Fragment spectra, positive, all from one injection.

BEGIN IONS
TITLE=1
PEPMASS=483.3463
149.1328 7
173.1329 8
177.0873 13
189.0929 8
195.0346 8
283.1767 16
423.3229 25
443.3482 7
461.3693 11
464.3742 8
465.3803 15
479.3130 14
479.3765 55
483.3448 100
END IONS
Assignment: Fragments with one fitting formula: 173.1329 C13H17+, 149.1328 C11H17+. RT 266 s.

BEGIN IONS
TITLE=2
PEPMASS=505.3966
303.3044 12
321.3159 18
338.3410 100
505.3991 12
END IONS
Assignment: Ranked ion formulas (unconfirmed): C30H53N2O4+, score 0.36. RT 268 s.

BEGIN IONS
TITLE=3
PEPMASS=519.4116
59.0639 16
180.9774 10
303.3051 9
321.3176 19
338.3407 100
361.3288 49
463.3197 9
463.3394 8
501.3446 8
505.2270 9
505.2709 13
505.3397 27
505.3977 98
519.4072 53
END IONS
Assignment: Ranked ion formulas (unconfirmed): C31H55N2O4+, score 0.10. RT 269 s.

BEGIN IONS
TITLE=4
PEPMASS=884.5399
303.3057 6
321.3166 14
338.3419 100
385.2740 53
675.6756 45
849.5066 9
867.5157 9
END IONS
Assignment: Ion formula probably C50H79NO10P+. Estimated probability 0.65. RT 272 s.
Peaks: 867.5157 = C50H76O10P+ (NH3 lost) | 849.5066 = C50H74O9P+ (H2O + NH3 lost) | 338.3419 = C22H44NO+ | 321.3166 = C22H41O+ | 303.3057 = C22H39+

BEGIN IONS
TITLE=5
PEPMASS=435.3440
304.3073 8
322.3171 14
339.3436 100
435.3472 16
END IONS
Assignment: Ion formula probably C27H47O4+. This scan alone may not settle the call. Much of the strong signal is not assigned to this ion. RT 273 s.

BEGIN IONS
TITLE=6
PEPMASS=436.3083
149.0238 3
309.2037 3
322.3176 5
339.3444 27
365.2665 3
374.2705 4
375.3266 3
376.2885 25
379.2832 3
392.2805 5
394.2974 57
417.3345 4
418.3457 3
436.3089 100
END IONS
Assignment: Mass differences fit C2H2O to 394.2974, C2H4O2 to 376.2885. RT 274 s.

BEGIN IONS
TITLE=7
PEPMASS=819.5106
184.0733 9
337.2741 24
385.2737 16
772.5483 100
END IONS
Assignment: Ion formula probably C46H76O10P+. RT 277 s.

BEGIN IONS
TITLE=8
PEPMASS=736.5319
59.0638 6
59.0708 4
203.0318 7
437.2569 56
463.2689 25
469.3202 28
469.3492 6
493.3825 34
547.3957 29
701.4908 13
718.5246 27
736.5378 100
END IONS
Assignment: Ranked ion formulas (unconfirmed): C49H70NO4+, score 0.26. Mass differences fit H2O to 718.5246. RT 278 s.

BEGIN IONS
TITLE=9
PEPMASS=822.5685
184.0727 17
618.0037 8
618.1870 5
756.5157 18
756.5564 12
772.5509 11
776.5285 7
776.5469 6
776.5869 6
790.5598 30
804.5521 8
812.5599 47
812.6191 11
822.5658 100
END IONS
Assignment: Ion formula probably C46H81NO9P+. This scan alone may not settle the call. RT 278 s.

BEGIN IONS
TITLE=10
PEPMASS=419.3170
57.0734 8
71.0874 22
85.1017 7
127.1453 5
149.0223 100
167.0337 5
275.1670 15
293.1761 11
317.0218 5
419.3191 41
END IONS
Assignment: Likely Diisononyl phthalate, CC(C)CCCCCCOC(=O)c1ccccc1C(=O)OCCCCCCC(C)C or a close isomer (C26H42O4, [M+H]+). Class: Benzene and substituted derivatives. Estimated probability 0.76. RT 285 s.
Candidates for C26H42O4 [M+H]+, with the chance of each: 0.76 Diisononyl phthalate, CC(C)CCCCCCOC(=O)c1ccccc1C(=O)OCCCCCCC(C)C | 0.08 Bis(3,5,5-trimethylhexyl) phthalate, CC(CCOC(=O)c1ccccc1C(=O)OCCC(C)CC(C)(C)C)CC(C)(C)C | 0.16 something else
Peaks: 419.3191 = precursor | 293.1761 = C17H25O4+ | 167.0337 = C8H7O4+ | 149.0223 = C8H5O3+ | 85.1017 = C6H13+

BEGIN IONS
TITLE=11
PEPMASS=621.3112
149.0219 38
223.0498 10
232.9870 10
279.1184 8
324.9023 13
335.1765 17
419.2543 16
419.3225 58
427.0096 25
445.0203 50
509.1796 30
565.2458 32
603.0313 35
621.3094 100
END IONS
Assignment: Ion formula probably C33H51O7P2+. This scan alone may not settle the call. RT 285 s.

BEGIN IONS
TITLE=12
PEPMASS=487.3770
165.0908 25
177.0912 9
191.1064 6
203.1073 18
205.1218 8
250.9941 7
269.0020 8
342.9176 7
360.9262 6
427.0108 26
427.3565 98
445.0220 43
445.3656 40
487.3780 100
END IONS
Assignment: Ion formula probably C31H51O4+. Estimated probability 0.88. RT 289 s.
Peaks: 487.3780 = precursor | 445.3656 = C29H49O3+ (C2H2O lost) | 427.3565 = C29H47O2+ (C2H4O2 lost) | 205.1218 = C13H17O2+ | 203.1073 = C13H15O2+ | 191.1064 = C12H15O2+ | 177.0912 = C11H13O2+ | 165.0908 = C10H13O2+

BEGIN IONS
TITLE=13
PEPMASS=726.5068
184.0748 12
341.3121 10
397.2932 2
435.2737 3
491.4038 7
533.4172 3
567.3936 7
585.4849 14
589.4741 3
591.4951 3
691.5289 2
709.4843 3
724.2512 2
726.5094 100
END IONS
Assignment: Ion formula probably C40H73NO8P+. Estimated probability 0.86. RT 290 s.
Peaks: 726.5094 = precursor | 709.4843 = C40H70O8P+ (NH3 lost) | 589.4741 = C37H66O3P+ | 585.4849 = C38H65O4+ | 533.4172 = C33H57O5+ | 397.2932 = C23H41O5+

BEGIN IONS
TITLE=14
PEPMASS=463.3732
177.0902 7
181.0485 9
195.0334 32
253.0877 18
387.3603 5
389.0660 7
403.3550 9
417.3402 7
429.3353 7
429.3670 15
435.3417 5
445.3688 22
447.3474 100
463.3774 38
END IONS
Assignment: Ion formula probably C29H51O4+. This scan alone may not settle the call. Estimated probability 0.70. RT 293 s.
Candidates for C29H50O4 [M+H]+, with the chance of each: 0.10 Alpha-Tocospiro A, CC(=O)C1(O)C(C)=C(C)C(=O)C12CCC(C)(CCCC(C)CCCC(C)CCCC(C)C)O2 | 0.04 CC(C)C(C)C(C)CC(C)(O)C1=CCC2C3CC(O)C4(O)CC(O)CCC4(C)C3CCC12C | 0.03 CC(=O)C12OC(C)(CCCC(C)CCCC(C)CCCC(C)C)CCC1(O)C(=O)C(C)=C2C | 0.83 something else
Peaks: 463.3774 = precursor | 447.3474 = C28H47O4+ (CH4 lost) | 445.3688 = C29H49O3+ (H2O lost) | 429.3353 = C28H45O3+ (CH6O lost) | 403.3550 = C27H47O2+ (C2H4O2 lost) | 387.3603 = C27H47O+ (C2H4O3 lost) | 181.0485 = C9H9O4+ | 177.0902 = C11H13O2+

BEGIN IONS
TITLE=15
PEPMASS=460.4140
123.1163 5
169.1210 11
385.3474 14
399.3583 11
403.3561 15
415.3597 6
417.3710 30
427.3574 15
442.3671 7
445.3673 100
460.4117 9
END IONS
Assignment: Ion formula probably C30H54NO2+. This scan alone may not settle the call. Much of the strong signal is not assigned to this ion. RT 296 s.

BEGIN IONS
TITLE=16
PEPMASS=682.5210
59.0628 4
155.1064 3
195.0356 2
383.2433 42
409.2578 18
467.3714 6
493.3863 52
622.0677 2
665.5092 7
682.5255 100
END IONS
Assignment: Ranked ion formulas (unconfirmed): C39H72NO8+, score 0.37. RT 298 s.

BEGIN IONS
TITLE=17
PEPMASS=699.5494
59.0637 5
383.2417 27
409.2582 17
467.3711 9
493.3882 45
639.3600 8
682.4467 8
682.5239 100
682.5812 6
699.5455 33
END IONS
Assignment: Ranked ion formulas (unconfirmed): C45H71N4O2+, score 0.12. Mass differences fit NH3 to 682.5239. RT 298 s.

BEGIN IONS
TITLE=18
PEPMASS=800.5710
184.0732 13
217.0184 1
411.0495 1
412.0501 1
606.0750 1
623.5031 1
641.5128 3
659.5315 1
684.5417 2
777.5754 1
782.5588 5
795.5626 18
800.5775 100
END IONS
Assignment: Ion formula probably C44H83NO9P+. This scan alone may not settle the call. RT 304 s.

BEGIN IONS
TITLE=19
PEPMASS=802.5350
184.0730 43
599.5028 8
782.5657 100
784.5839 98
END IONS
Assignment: Ion formula probably C46H77NO8P+. RT 307 s.

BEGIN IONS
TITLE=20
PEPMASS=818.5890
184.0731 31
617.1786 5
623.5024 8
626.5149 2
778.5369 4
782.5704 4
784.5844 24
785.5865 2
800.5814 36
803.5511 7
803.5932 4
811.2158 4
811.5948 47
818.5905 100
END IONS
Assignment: Ion formula probably C44H85NO10P+. This scan alone may not settle the call. RT 309 s.

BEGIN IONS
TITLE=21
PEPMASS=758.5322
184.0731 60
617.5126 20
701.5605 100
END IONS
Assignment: Ion formula probably C41H77NO9P+. RT 316 s.

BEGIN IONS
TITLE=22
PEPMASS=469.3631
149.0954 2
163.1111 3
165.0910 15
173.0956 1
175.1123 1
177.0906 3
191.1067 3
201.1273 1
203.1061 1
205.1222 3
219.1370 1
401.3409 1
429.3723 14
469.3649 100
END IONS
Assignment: C29H50NaO3+; most likely C29H50O3 as [M+Na]+. No structure assigned. Estimated probability 0.83. RT 326 s.
Candidates for C29H50O3 [M+Na]+, with the chance of each: 0.15 Cc1c(O)c(C)c2c(c1CO)OC(C)(CCCC(C)CCCC(C)CCCC(C)C)CC2 | 0.10 13-hydroxy-alpha-tocopherol, Cc1c(C)c2c(c(C)c1O)CCC(C)(CCCC(C)CCCC(C)CCCC(C)CO)O2 | 0.09 Tocopherylquinone, CC1=C(C)C(=O)C(CCC(C)(O)CCCC(C)CCCC(C)CCCC(C)C)=C(C)C1=O | 0.07 Cc1c(C)c2c(c(C)c1O)CCC(C)(CCCC(C)CCCC(C)CCCC(C)(C)O)O2 | 0.59 something else
Peaks: 469.3649 = precursor | 205.1222 = C13H17O2+ | 203.1061 = C13H15O2+ | 201.1273 = C14H17O+ | 191.1067 = C12H15O2+ | 177.0906 = C11H13O2+ | 175.1123 = C12H15O+ | 173.0956 = C12H13O+ | 165.0910 = C10H13O2+ | 163.1111 = C11H15O+ | 149.0954 = C10H13O+

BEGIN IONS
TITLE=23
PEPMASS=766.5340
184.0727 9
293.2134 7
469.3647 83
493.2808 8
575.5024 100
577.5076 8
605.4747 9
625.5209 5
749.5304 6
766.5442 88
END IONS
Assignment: Ion formula probably C43H77NO8P+. Class: Glycerophospholipids. Estimated probability 0.74. RT 326 s.
Peaks: 766.5442 = precursor | 625.5209 = C41H69O4+ | 575.5024 = C37H67O4+ | 184.0727 = C5H15NO4P+

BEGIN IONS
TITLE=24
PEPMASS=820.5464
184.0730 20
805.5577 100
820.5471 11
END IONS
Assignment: Ion formula probably C46H79NO9P+. Much of the strong signal is not assigned to this ion. RT 326 s.

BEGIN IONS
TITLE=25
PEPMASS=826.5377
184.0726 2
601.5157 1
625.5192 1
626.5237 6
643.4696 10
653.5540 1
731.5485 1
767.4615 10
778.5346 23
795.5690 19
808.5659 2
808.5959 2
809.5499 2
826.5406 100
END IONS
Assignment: Ion formula probably C46H78NNaO8P+. This scan alone may not settle the call. RT 329 s.

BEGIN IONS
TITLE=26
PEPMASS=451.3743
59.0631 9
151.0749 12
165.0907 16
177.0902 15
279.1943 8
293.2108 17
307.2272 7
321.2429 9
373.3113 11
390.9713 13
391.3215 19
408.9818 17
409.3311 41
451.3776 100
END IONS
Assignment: Ranked ion formulas (unconfirmed): C28H51O4+, score 0.36. Mass differences fit C3H6 to 409.3311. RT 335 s.

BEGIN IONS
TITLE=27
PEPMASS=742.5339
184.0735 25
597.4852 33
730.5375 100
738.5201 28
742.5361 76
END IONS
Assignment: Ranked ion formulas (unconfirmed): C41H77NO8P+, score 0.76. Top candidate: [M+H]+ of C41H76NO8P. RT 339 s.

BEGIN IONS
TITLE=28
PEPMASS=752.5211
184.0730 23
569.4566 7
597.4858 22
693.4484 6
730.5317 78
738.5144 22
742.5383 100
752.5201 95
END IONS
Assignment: Ion formula probably C42H75NO8P+. This scan alone may not settle the call. Much of the strong signal is not assigned to this ion. RT 339 s.

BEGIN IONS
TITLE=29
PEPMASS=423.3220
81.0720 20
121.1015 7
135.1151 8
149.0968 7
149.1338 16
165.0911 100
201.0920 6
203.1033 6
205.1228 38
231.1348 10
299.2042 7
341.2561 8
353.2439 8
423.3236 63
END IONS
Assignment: Ranked ion formulas (unconfirmed): C24H43N2O4+, score 0.17. Fragments with one fitting formula: 149.1338 C11H17+, 149.0968 C10H13O+, 121.1015 C9H13+. RT 340 s.

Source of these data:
Species: Rattus norvegicus
Preparation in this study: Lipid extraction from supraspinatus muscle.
Study design: Rats received bilateral rotator cuff tears of the supraspinatus muscle. Muscle lipidomes were profiled at 0, 10, 30 and 60 days after surgery to follow changes over time.
Setting: left shoulder
Material: supraspinatus muscle
Time: 60 days after surgery
Health: rotator cuff tear
Data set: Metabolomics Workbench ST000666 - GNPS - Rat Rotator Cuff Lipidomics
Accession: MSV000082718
